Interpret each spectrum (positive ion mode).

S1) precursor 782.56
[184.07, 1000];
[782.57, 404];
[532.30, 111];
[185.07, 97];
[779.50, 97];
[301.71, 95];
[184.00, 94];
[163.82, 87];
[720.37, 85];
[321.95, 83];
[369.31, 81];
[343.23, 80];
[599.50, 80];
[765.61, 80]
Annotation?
Likely the lipid PC 36:4 (C44H80NO8P, [M+H]+). Estimated probability 0.74. Elutes at 1069 s.

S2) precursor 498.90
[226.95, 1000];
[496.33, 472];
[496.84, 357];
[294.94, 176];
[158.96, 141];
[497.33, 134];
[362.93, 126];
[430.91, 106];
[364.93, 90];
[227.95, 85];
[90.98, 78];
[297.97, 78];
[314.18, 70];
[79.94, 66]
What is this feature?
Likely inorganic or metal-containing ion. Estimated probability 0.65. Elutes at 1196 s.

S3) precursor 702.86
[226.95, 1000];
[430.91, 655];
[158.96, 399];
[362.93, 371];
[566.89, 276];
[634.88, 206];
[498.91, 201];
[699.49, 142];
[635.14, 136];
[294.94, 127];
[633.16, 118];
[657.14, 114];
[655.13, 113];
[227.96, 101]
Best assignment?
Likely salt cluster ion: C10H6O16F6Na9+. This scan alone may not settle the call. Estimated probability 0.89. Elutes at 1198 s.

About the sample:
Organism: Peltigera hymenina (lichen)
Acquired on: maXis
Method: UHPLC C18, Maxis Q-TOF, positive ESI
Extract: 50:50 acetonitrile/water
Material: lichen surface scrape
Dataset: Peltigera sp Lichen Average Surface Scrape
